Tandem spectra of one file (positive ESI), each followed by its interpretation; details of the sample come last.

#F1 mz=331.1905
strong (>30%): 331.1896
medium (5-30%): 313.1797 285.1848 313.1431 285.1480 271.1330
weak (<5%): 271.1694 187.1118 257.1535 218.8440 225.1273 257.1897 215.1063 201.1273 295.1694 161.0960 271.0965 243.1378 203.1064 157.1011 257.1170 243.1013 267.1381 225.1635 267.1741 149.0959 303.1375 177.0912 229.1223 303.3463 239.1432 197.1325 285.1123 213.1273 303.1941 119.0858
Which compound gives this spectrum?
Precursor loses 2 H2O to 295.1694, C2H4O2 to 271.1694. Low-mass fragments fit 119.0858 C9H11+. Retention time: 10.3 min.

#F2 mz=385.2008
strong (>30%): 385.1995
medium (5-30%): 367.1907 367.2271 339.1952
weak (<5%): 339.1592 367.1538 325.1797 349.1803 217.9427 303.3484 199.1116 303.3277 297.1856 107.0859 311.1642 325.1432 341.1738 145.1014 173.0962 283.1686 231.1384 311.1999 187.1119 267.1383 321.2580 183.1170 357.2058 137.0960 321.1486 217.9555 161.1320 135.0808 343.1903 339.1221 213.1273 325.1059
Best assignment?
Precursor loses H2O to 367.1907, 2 H2O to 349.1803. Low-mass fragments fit 145.1014 C11H13+, 135.0808 C9H11O+, 107.0859 C8H11+. Retention time: 10.3 min.

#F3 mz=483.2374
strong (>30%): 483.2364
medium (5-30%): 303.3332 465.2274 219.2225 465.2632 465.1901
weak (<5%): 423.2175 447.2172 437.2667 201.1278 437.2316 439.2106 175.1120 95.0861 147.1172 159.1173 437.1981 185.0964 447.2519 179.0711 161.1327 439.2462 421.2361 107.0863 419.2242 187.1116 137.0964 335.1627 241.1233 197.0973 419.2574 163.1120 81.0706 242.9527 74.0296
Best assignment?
Precursor loses 2 H2O to 447.2172, C2H6O to 437.1981, C2H4O2 to 423.2175, CH2O2 + H2O to 419.2242. Low-mass fragments fit 161.1327 C12H17+, 159.1173 C12H15+, 147.1172 C11H15+, 137.0964 C9H13O+, 107.0863 C8H11+, 95.0861 C7H11+, 81.0706 C6H9+. Retention time: 10.3 min.

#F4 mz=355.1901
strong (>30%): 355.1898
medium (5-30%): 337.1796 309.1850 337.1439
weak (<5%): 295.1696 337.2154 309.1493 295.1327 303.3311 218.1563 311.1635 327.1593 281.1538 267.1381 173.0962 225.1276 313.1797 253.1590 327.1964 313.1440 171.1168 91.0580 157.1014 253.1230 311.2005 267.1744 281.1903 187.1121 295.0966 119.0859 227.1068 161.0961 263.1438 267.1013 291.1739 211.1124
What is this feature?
Ion formula C22H27O4+; adduct and structure open. Retention time: 10.3 min.
Peak assignments: 119.0859 C9H11+; 157.1014 C12H13+; 161.0961 C11H13O+; 171.1168 C13H15+; 173.0962 C12H13O+; 187.1121 C13H15O+; 211.1124 C15H15O+; 225.1276 C16H17O+; 227.1068 C15H15O2+; 253.1230 C17H17O2+; 253.1590 C18H21O+; 263.1438 C19H19O+ loss of C3H8O3; 267.1381 C18H19O2+ loss of C4H8O2; 267.1744 C19H23O+ loss of C3H4O3; 281.1538 C19H21O2+ loss of C3H6O2; 281.1903 C20H25O+ loss of C2H2O3; 295.1696 C20H23O2+ loss of C2H4O2; 309.1493 C20H21O3+ loss of C2H6O; 313.1440 C19H21O4+ loss of C3H6; 327.1593 C20H23O4+ loss of C2H4; 327.1964 C21H27O3+ loss of CO; 355.1898 C22H27O4+ precursor

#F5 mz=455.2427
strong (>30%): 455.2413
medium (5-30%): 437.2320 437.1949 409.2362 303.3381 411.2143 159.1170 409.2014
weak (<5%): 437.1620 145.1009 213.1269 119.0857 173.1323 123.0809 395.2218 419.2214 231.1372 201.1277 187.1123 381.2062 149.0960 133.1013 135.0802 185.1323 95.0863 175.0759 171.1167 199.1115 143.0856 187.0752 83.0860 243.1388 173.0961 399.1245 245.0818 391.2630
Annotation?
Precursor loses C2H6O to 409.2014. Low-mass fragments fit 159.1170 C12H15+, 143.0856 C11H11+, 133.1013 C10H13+, 123.0809 C8H11O+, 119.0857 C9H11+, 95.0863 C7H11+, 83.0860 C6H11+. Retention time: 10.3 min.

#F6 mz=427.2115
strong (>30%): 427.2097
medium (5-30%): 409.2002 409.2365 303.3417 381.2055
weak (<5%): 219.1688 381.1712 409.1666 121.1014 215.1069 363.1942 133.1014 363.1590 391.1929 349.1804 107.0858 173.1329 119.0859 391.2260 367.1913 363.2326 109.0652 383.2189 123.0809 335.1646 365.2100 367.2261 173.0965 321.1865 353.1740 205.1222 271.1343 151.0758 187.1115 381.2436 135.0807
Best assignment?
Precursor loses 2 H2O to 391.1929, C2H6O to 381.1712, C2H4O2 to 367.1913. Low-mass fragments fit 173.1329 C13H17+, 135.0807 C9H11O+, 133.1014 C10H13+, 123.0809 C8H11O+, 121.1014 C9H13+, 119.0859 C9H11+, 109.0652 C7H9O+, 107.0858 C8H11+. Retention time: 10.4 min.

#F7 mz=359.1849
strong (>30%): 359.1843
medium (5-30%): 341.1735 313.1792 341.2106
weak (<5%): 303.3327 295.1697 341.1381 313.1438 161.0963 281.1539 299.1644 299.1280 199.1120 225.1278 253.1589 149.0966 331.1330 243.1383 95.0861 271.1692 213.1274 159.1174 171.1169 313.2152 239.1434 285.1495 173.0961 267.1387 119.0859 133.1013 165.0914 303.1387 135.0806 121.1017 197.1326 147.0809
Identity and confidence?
Precursor loses C2H6O to 313.1438, C2H4O2 to 299.1644, CH2O2 + H2O to 295.1697, C6H10O4 to 213.1274. Low-mass fragments fit 171.1169 C13H15+, 159.1174 C12H15+, 149.0966 C10H13O+, 133.1013 C10H13+, 121.1017 C9H13+, 119.0859 C9H11+, 95.0861 C7H11+. Retention time: 10.4 min.

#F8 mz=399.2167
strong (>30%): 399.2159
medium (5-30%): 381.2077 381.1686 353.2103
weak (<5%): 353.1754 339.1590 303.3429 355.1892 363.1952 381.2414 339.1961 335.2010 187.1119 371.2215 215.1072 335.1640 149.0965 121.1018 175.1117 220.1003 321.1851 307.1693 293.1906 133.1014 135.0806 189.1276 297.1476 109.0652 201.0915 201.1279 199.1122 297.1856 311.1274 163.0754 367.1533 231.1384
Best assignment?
C24H31O5+; most likely C24H30O5 as [M+H]+. No structure assigned. Retention time: 10.4 min.
Peak assignments: 109.0652 C7H9O+; 121.1018 C9H13+; 133.1014 C10H13+; 135.0806 C9H11O+; 149.0965 C10H13O+; 163.0754 C10H11O2+; 175.1117 C12H15O+; 187.1119 C13H15O+; 189.1276 C13H17O+; 199.1122 C14H15O+; 201.0915 C13H13O2+; 201.1279 C14H17O+; 215.1072 C14H15O2+; 231.1384 C15H19O2+; 293.1906 C21H25O+; 297.1856 C20H25O2+; 321.1851 C22H25O2+ loss of C2H6O3; 335.2010 C23H27O2+ loss of CH2O2 + H2O; 339.1961 C22H27O3+ loss of C2H4O2; 353.1754 C22H25O4+ loss of C2H6O; 381.2077 C24H29O4+ loss of H2O; 399.2159 C24H31O5+ precursor

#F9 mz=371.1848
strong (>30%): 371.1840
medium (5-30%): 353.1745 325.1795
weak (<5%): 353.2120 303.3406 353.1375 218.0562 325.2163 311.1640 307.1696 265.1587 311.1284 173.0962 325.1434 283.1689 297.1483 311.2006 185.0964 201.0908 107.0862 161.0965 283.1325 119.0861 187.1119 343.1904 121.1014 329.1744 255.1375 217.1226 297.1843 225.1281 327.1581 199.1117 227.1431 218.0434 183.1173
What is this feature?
Precursor loses CO to 343.1904, C2H6O to 325.1434, C2H4O2 to 311.1640, CH2O2 + H2O to 307.1696. Low-mass fragments fit 121.1014 C9H13+, 119.0861 C9H11+, 107.0862 C8H11+. Retention time: 10.4 min.

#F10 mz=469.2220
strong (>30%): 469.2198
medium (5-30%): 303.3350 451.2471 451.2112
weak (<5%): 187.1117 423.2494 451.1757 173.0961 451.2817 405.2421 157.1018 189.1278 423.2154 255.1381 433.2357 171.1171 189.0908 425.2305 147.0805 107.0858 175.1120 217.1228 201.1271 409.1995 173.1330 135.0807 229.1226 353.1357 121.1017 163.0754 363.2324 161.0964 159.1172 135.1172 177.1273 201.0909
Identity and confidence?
Low-mass fragments fit 173.1330 C13H17+, 171.1171 C13H15+, 159.1172 C12H15+, 157.1018 C12H13+, 135.1172 C10H15+, 135.0807 C9H11O+, 121.1017 C9H13+, 107.0858 C8H11+. Retention time: 10.4 min.

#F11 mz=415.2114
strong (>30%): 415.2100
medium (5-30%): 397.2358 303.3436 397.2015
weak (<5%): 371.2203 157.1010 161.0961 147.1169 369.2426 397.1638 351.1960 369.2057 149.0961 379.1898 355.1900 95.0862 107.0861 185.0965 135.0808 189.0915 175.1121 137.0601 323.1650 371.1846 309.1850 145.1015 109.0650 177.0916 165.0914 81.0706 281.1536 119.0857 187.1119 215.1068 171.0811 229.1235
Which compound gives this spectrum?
Precursor loses H2O to 397.2015, CH2O2 + H2O to 351.1960. Low-mass fragments fit 147.1169 C11H15+, 145.1015 C11H13+, 135.0808 C9H11O+, 119.0857 C9H11+, 109.0650 C7H9O+, 107.0861 C8H11+, 95.0862 C7H11+, 81.0706 C6H9+. Retention time: 10.4 min.

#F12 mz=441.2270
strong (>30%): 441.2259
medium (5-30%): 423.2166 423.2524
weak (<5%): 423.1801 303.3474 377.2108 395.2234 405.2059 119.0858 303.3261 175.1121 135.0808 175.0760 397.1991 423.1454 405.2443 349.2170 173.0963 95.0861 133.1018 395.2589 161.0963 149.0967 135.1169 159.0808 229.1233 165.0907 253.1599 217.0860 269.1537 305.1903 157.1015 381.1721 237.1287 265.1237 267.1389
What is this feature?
Precursor loses CH2O2 to 395.2234. Low-mass fragments fit 157.1015 C12H13+, 149.0967 C10H13O+, 135.1169 C10H15+, 135.0808 C9H11O+, 133.1018 C10H13+, 119.0858 C9H11+, 95.0861 C7H11+. Retention time: 10.4 min.

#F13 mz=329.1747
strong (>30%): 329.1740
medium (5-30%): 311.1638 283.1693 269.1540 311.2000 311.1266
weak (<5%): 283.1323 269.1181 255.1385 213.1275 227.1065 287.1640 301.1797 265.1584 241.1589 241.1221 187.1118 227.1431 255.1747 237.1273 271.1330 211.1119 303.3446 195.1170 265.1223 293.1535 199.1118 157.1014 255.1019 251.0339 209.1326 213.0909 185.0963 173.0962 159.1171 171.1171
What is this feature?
Precursor loses CH2O2 to 283.1693, C2H4O2 to 269.1540, C2H2O3 to 255.1747. Low-mass fragments fit 171.1171 C13H15+, 159.1171 C12H15+, 157.1014 C12H13+. Retention time: 10.4 min.

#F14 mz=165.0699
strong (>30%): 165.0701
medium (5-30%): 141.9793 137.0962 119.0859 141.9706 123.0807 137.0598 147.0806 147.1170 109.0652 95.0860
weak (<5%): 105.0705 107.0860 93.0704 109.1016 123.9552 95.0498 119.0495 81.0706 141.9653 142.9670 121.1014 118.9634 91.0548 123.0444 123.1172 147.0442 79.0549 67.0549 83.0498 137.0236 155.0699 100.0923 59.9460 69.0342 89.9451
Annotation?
Low-mass fragments fit 91.0548 C7H7+. Commonly read as 91.0548 (benzyl or tropylium), though other structures fit. Retention time: 10.4 min.

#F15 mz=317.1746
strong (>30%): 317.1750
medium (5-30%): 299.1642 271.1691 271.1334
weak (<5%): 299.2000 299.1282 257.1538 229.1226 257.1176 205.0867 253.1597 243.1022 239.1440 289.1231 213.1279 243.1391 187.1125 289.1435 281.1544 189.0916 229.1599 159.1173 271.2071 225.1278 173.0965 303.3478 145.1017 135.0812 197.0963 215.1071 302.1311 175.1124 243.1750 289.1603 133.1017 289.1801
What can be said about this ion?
Ion formula C19H25O4+; adduct and structure open. Retention time: 10.4 min.
Peak assignments: 133.1017 C10H13+; 135.0812 C9H11O+; 145.1017 C11H13+; 159.1173 C12H15+; 173.0965 C12H13O+; 175.1124 C12H15O+; 187.1125 C13H15O+; 189.0916 C12H13O2+; 197.0963 C14H13O+; 205.0867 C12H13O3+; 213.1279 C15H17O+; 215.1071 C14H15O2+; 225.1278 C16H17O+ loss of C3H8O3; 229.1226 C15H17O2+ loss of C4H8O2; 229.1599 C16H21O+ loss of C3H4O3; 239.1440 C17H19O+ loss of C2H6O3; 243.1022 C15H15O3+ loss of C4H10O; 243.1391 C16H19O2+ loss of C3H6O2; 243.1750 C17H23O+ loss of C2H2O3; 253.1597 C18H21O+ loss of CH2O2 + H2O; 257.1176 C16H17O3+ loss of C3H8O; 257.1538 C17H21O2+ loss of C2H4O2; 271.1334 C17H19O3+ loss of C2H6O; 281.1544 C19H21O2+ loss of 2 H2O; 289.1801 C18H25O3+ loss of CO; 317.1750 C19H25O4+ precursor

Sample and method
MS platform: Orbitrap QExactive HF
Preparation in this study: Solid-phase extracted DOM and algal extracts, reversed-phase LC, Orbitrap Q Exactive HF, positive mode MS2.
Material: Suwannee River NOM reference standard
Run type: standard
Title: DOM Interlab-LCMS 2021 - lab15
Repository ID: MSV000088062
